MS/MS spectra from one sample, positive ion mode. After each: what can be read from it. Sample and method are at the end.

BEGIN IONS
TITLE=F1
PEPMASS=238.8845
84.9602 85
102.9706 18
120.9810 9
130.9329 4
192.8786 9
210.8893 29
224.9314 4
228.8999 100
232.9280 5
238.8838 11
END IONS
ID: Likely inorganic or metal-containing ion. Retention time: 0.6 min.

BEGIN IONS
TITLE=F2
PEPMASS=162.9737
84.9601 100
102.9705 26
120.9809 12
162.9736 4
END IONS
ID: Likely inorganic or metal-containing ion. Retention time: 0.8 min.

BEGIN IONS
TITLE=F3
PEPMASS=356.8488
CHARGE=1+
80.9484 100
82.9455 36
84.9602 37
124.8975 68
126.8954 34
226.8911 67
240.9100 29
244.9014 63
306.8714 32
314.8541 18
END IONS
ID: Likely inorganic or metal-containing ion. Retention time: 0.8 min.

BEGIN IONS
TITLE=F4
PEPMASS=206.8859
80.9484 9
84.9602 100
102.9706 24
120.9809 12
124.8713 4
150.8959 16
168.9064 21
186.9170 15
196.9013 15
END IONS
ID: Likely inorganic or metal-containing ion. Retention time: 0.8 min.

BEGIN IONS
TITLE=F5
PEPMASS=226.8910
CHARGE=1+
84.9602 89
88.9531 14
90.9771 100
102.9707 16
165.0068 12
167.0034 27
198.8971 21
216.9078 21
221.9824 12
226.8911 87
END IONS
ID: Likely inorganic or metal-containing ion. Retention time: 0.8 min.

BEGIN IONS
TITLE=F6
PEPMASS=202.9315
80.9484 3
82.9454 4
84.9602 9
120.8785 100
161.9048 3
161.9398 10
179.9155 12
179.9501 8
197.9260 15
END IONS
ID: Likely inorganic or metal-containing ion. Retention time: 0.8 min.

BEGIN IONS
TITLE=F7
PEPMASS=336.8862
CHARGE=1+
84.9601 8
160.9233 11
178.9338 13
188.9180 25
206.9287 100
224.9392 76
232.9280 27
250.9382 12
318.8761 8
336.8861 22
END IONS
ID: Likely inorganic or metal-containing ion. Retention time: 0.6 min.

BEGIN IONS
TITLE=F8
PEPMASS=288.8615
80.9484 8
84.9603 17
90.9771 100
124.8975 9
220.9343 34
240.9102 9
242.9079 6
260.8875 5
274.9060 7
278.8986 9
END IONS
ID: Likely inorganic or metal-containing ion. Retention time: 0.8 min.

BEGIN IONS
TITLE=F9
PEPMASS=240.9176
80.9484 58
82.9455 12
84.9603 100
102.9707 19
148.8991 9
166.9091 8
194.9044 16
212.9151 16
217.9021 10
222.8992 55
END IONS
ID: Likely inorganic or metal-containing ion. Retention time: 0.7 min.

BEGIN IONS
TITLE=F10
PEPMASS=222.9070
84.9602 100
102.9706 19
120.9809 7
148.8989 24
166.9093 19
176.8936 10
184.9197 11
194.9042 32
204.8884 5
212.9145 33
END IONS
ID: Likely inorganic or metal-containing ion. Retention time: 0.7 min.

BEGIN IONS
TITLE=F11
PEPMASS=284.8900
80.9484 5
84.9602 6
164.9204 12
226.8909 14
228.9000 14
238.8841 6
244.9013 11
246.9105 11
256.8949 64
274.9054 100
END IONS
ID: Likely inorganic or metal-containing ion. Retention time: 0.7 min.

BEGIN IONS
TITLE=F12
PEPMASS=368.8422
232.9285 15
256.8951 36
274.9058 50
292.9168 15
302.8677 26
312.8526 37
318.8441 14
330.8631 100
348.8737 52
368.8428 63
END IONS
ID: Likely inorganic or metal-containing ion. Retention time: 0.9 min.

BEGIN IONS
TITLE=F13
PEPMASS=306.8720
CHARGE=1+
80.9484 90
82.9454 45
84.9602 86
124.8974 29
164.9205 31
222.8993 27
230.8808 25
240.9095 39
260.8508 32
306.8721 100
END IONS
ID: Likely inorganic or metal-containing ion. Retention time: 0.7 min.

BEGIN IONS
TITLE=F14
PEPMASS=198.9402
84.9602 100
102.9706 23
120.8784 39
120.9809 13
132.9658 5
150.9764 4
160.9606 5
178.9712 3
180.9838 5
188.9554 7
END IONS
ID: Likely inorganic or metal-containing ion. Retention time: 0.8 min.

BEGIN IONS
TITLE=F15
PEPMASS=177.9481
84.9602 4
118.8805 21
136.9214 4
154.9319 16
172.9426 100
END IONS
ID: Likely inorganic or metal-containing ion. Retention time: 0.9 min.

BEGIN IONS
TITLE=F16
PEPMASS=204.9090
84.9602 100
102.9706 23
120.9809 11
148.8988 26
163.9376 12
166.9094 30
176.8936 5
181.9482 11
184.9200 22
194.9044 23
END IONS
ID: Likely inorganic or metal-containing ion. Retention time: 0.8 min.

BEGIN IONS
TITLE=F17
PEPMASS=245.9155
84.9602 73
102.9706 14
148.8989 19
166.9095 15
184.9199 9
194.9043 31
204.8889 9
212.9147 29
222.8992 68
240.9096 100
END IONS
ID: Likely inorganic or metal-containing ion. Retention time: 0.8 min.

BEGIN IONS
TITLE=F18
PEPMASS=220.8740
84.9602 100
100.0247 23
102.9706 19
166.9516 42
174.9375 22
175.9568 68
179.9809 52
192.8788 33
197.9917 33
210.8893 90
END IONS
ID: Likely inorganic or metal-containing ion. Retention time: 0.6 min.

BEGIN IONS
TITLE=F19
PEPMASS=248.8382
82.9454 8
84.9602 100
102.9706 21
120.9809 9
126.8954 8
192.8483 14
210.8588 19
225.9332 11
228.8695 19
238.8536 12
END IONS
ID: Likely inorganic or metal-containing ion. Retention time: 0.7 min.

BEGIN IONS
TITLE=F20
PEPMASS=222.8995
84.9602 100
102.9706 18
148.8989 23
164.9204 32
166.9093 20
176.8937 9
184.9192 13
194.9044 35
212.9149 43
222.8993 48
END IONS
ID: Likely inorganic or metal-containing ion. Retention time: 0.8 min.

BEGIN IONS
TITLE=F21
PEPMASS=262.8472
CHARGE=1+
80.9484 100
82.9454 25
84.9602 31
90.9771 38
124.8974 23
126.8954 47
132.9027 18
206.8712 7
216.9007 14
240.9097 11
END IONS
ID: Likely inorganic or metal-containing ion. Retention time: 0.7 min.

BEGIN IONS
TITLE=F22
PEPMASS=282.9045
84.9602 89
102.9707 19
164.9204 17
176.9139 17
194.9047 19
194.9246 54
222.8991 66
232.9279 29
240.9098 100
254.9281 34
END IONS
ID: Likely inorganic or metal-containing ion. Retention time: 0.8 min.

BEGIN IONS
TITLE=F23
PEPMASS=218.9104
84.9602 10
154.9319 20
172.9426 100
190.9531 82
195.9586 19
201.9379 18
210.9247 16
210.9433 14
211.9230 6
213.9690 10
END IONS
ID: Likely inorganic or metal-containing ion. Retention time: 0.6 min.

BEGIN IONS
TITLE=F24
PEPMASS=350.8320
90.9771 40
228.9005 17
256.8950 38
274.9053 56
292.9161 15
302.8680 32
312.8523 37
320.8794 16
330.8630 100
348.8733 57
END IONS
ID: Likely inorganic or metal-containing ion. Retention time: 0.9 min.

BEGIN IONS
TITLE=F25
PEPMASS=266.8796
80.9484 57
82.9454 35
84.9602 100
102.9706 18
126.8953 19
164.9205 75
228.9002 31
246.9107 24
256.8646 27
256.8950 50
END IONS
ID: Likely inorganic or metal-containing ion. Retention time: 0.7 min.

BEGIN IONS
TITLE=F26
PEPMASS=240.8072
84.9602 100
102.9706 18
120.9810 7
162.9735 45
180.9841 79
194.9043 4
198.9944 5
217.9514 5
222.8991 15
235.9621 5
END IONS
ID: Likely inorganic or metal-containing ion. Retention time: 0.8 min.

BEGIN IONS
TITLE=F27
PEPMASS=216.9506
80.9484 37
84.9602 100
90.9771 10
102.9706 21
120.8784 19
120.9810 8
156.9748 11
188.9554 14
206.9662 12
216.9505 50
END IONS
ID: Likely inorganic or metal-containing ion. Retention time: 0.8 min.

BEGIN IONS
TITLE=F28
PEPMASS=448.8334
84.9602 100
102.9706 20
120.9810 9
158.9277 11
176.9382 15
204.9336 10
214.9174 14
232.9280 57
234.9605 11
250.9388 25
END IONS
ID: Likely inorganic or metal-containing ion. Retention time: 0.6 min.

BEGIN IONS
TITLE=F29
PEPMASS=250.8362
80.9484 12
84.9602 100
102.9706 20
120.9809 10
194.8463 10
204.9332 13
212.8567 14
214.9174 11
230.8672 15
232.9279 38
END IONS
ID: Likely inorganic or metal-containing ion. Retention time: 0.7 min.

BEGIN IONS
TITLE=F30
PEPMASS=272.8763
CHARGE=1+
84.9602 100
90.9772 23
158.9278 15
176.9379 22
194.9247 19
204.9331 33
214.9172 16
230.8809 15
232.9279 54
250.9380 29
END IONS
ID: Likely inorganic or metal-containing ion. Retention time: 0.8 min.

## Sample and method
Source given for the study: environmental samples
Acquired on: Q Exactive
Preparation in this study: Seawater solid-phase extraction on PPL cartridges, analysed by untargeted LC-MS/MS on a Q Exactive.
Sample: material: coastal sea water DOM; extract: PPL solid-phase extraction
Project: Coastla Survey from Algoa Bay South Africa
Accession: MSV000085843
